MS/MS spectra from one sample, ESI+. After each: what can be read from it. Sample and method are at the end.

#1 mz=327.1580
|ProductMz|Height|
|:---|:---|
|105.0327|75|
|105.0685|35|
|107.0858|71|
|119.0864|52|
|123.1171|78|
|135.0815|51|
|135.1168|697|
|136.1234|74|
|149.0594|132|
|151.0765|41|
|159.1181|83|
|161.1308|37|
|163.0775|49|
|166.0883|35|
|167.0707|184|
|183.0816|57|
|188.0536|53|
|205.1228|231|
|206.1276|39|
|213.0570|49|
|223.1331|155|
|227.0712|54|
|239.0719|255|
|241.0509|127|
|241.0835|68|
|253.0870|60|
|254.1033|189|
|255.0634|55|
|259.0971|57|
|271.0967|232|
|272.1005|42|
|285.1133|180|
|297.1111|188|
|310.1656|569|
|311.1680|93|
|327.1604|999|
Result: Best ion formula, uncertain: C20H23O4+. Estimated probability 0.59. RT 1.8 min.

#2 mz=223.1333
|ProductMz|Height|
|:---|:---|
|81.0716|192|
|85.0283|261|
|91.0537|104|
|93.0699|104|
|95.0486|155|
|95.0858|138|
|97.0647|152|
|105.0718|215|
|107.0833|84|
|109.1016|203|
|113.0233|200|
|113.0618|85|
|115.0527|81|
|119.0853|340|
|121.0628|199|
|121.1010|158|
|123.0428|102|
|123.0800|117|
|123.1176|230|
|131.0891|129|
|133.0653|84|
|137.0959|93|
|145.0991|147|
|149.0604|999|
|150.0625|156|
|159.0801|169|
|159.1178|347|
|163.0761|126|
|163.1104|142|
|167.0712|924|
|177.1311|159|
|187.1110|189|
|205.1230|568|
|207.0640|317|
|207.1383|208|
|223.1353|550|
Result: Losses from the precursor: H2O to 205.1230, 2 H2O to 187.1110, C4H8 to 167.0712, CH2O2 + H2O to 159.1178. Fragments with one fitting formula: 121.1010 C9H13+, 119.0853 C9H11+, 113.0233 C5H5O3+, 109.1016 C8H13+, 97.0647 C6H9O+, 95.0858 C7H11+, 93.0699 C7H9+, 85.0283 C4H5O2+. RT 1.8 min.

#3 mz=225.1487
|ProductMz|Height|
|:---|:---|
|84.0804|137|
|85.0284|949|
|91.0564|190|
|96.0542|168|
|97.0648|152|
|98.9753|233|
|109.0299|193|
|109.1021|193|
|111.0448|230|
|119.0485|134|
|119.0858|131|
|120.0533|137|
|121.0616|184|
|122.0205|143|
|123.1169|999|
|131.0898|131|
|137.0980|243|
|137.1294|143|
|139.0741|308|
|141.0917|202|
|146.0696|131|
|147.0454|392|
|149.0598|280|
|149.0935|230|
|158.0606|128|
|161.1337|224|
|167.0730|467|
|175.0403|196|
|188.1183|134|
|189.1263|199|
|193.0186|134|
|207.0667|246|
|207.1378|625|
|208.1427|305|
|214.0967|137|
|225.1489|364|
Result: Losses from the precursor: H2O to 207.1378, 2 H2O to 189.1263, CH2O2 + H2O to 161.1337. Fragments with one fitting formula: 123.1169 C9H15+, 119.0858 C9H11+, 97.0648 C6H9O+, 85.0284 C4H5O2+. RT 1.7 min.

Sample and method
Species: Citrus sinensis
Acquired on: maXis 4G
Preparation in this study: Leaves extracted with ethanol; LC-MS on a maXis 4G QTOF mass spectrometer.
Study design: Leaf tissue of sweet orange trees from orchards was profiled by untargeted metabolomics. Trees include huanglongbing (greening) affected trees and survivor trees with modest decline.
Extract: ethanol
Method: maXis 4G LC-MS
Material: leaf
Data set: UCR citrus survivor study orchard samples 2018
Accession: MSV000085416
